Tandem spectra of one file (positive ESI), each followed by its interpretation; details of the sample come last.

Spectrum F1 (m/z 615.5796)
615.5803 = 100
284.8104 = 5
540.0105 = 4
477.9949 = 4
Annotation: Composition C38H76N2NaO2+; not identified further. Another ion of the same compound would help confirm this. RT = 9.8 min

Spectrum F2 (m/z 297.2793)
135.1169 = 100 C10H15+
93.0700 = 93 C7H9+
121.1006 = 91 C9H13+
95.0858 = 81 C7H11+
107.0854 = 79 C8H11+
149.1331 = 74 C11H17+
83.0856 = 62 C6H11+
81.0704 = 57 C6H9+
109.1011 = 50 C8H13+
97.1012 = 47 C7H13+
69.0695 = 42 C5H9+
111.0801 = 39 C7H11O+
97.0652 = 38 C6H9O+
163.1486 = 34 C12H19+
111.1169 = 28 C8H15+
247.2433 = 27
125.0960 = 25 C8H13O+
79.0538 = 22 C6H7+
123.1160 = 20 C9H15+
265.2539 = 19
177.1624 = 17
139.1128 = 17
Annotation: C19H37O2+; most likely C19H36O2 as [M+H]+. No structure assigned. Likely class: Fatty Acyls. Confidence 0.83. RT = 8.4 min

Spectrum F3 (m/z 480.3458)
165.0909 = 100 C10H13O2+
184.0736 = 47 C5H15NO4P+
104.1077 = 43 C5H14NO+
205.1246 = 34
480.3411 = 33 precursor
425.3403 = 24 C22H50O5P+
181.0245 = 22
124.9990 = 14 C2H6O4P+
231.1389 = 13 C15H19O2+
191.1082 = 12
177.0894 = 11
149.0957 = 11 C10H13O+
219.1367 = 10
109.1006 = 10 C8H13+
137.1339 = 9
95.0874 = 8
86.0961 = 8 C5H12N+
81.0690 = 8 C6H9+
187.1098 = 8
166.0931 = 8
478.3403 = 7
151.1474 = 7 C11H19+
Annotation: C24H51NO6P+; most likely C24H50NO6P as [M+H]+. No structure assigned. Likely class: Glycerophospholipids. Confidence 0.89. RT = 7.1 min

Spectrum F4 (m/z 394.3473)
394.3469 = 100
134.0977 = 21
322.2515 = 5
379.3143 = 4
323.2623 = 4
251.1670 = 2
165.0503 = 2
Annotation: Composition C28H44N+; not identified further. A better scan would help confirm this. RT = 10.1 min

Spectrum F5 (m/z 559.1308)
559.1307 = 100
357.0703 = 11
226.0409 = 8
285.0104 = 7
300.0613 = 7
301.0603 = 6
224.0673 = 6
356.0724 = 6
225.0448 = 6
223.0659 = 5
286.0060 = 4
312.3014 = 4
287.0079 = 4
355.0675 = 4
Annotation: Reads as siloxane background ion. A better scan would help confirm this. Confidence 0.93. RT = 8.7 min

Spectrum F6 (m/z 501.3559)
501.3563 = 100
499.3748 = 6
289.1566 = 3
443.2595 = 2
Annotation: Tentative composition C29H50NaO5+. A better scan would help confirm this. RT = 7.1 min

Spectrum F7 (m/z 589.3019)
301.1555 = 100 C17H21N2O3+
302.1606 = 18
310.3116 = 12
288.1476 = 11 C16H20N2O3+•
587.5484 = 9
327.3392 = 5
Annotation: [M+H]+ of C33H40N4O6; a weak lead is CCC1=C(C)C(=O)NC1=Cc1[nH]c(Cc2[nH]c(CC3=NC(=O)C(C)=C3CC)c(CCC(=O)O)c2C)c(C)c1CCC(=O)O or something close to it. Likely class: Tetrapyrroles and derivatives. Confidence 0.50. RT = 9.3 min.
Candidates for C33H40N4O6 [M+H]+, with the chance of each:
CCC1=C(C)C(=Cc2[nH]c(Cc3[nH]c(C=C4NC(=O)C(CC)=C4C)c(C)c3CCC(=O)O)c(CCC(=O)O)c2C)NC1=O, p=0.25
CCC1=C(C)C(=Cc2[nH]c(Cc3[nH]c(C=C4NC(=O)C(C)=C4CC)c(C)c3CCC(=O)O)c(CCC(=O)O)c2C)NC1=O, p=0.20
CCC1=C(C)C(=O)N=C1Cc1[nH]c(Cc2[nH]c(CC3=NC(=O)C(C)=C3CC)c(C)c2CCC(=O)O)c(CCC(=O)O)c1C, p=0.06
CCC1=C(C)C(=O)NC1=Cc1[nH]c(Cc2[nH]c(CC3=NC(=O)C(C)=C3CC)c(CCC(=O)O)c2C)c(C)c1CCC(=O)O, p=0.04
something else, p=0.45

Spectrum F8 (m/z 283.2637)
135.1170 = 100 C10H15+
121.1008 = 64 C9H13+
149.1319 = 61 C11H17+
95.0850 = 60 C7H11+
107.0855 = 60 C8H11+
93.0699 = 53 C7H9+
97.0641 = 51 C6H9O+
83.0849 = 50 C6H11+
109.1005 = 40 C8H13+
97.1008 = 34 C7H13+
163.1484 = 34
81.0705 = 34 C6H9+
69.0701 = 24 C5H9+
79.0544 = 23 C6H7+
111.0803 = 21 C7H11O+
177.1638 = 20
139.1094 = 19
111.1157 = 18
125.0956 = 17 C8H13O+
123.1170 = 13 C9H15+
71.0857 = 13 C5H11+
167.1439 = 12 C11H19O+
Annotation: C18H35O2+; most likely C18H34O2 as [M+H]+. No structure assigned. Likely class: Fatty Acyls. Confidence 0.86. RT = 7.5 min

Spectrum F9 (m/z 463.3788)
165.0909 = 100 C10H13O2+
205.1241 = 13
427.3582 = 10 C29H47O2+
177.0891 = 9
203.1068 = 8 C13H15O2+
166.0950 = 8
191.1057 = 7 C12H15O2+
203.1397 = 7
219.1400 = 6
231.1406 = 5
428.3599 = 5
163.1092 = 5
83.0848 = 5 C6H11+
345.2755 = 4
215.1448 = 4
213.1290 = 4
95.0847 = 3
371.2969 = 3
Annotation: Tentative composition C29H51O4+. Another ion of the same compound would help confirm this. Confidence 0.85. RT = 8.6 min

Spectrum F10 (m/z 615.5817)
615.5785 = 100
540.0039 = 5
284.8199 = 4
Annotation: Composition C38H76N2NaO2+; not identified further. Another ion of the same compound would help confirm this. RT = 9.8 min

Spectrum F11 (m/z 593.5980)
310.3109 = 100 C20H40NO+
327.3370 = 27 C20H43N2O+
311.3146 = 24
309.3268 = 20 C20H41N2+
593.5937 = 6 precursor
328.3387 = 5
Annotation: Likely CCCCCCCCCCCCCCCCCC(=O)NCCNC(=O)CCCCCCCCCCCCCCCCC or a close isomer (C38H76N2O2, [M+H]+). Likely class: Fatty Acyls. Confidence 0.75. RT = 9.7 min.
Candidates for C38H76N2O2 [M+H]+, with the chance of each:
CCCCCCCCCCCCCCCCCC(=O)NCCNC(=O)CCCCCCCCCCCCCCCCC, p=0.75
something else, p=0.25

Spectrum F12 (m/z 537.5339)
282.2789 = 100 C18H36NO+
299.3068 = 20 C18H39N2O+
283.2848 = 14
281.2938 = 11
311.2945 = 8 C20H39O2+
256.2651 = 8
300.3110 = 6
284.2871 = 4
301.3147 = 4
497.2722 = 4
Annotation: [M+H]+ of C34H68N2O2; a weak lead is N-[2-(hexadecanoylamino)ethyl]hexadecanamide, CCCCCCCCCCCCCCCC(=O)NCCNC(=O)CCCCCCCCCCCCCCC or something close to it. Likely class: Fatty Acyls. Confidence 0.67. RT = 9.3 min.
Candidates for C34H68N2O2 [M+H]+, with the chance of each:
N-[2-(hexadecanoylamino)ethyl]hexadecanamide, CCCCCCCCCCCCCCCC(=O)NCCNC(=O)CCCCCCCCCCCCCCC, p=0.67
something else, p=0.33

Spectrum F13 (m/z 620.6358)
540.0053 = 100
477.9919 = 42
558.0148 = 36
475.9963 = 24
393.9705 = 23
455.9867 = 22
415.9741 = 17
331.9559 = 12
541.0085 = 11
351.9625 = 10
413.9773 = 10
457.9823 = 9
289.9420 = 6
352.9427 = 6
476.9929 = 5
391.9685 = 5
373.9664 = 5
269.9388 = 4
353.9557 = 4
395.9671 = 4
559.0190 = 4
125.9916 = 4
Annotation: Reads as inorganic or metal-containing ion. Confidence 0.80. RT = 9.5 min

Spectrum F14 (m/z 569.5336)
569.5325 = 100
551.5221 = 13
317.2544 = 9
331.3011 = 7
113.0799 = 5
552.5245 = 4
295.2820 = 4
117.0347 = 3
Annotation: Reads as inorganic or metal-containing ion. A better scan would help confirm this. Confidence 0.78. RT = 8.7 min

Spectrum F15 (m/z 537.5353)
282.2791 = 100 C18H36NO+
299.3048 = 17 C18H39N2O+
283.2828 = 15
281.2939 = 14
300.3108 = 4
256.2623 = 4
363.7931 = 4
Annotation: [M+H]+ of C34H68N2O2; a weak lead is N-[2-(hexadecanoylamino)ethyl]hexadecanamide, CCCCCCCCCCCCCCCC(=O)NCCNC(=O)CCCCCCCCCCCCCCC or something close to it. Likely class: Fatty Acyls. Confidence 0.68. RT = 9.9 min.
Candidates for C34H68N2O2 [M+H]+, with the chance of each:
N-[2-(hexadecanoylamino)ethyl]hexadecanamide, CCCCCCCCCCCCCCCC(=O)NCCNC(=O)CCCCCCCCCCCCCCC, p=0.68
something else, p=0.32

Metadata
Organism or sample type: Acinonyx jubatus
Mass spectrometer: maXis
Sample: health: healthy; method: C18 positive ESI maXis; treatment: diet change to new meat diet; material: feces; time: DAY 5
Project: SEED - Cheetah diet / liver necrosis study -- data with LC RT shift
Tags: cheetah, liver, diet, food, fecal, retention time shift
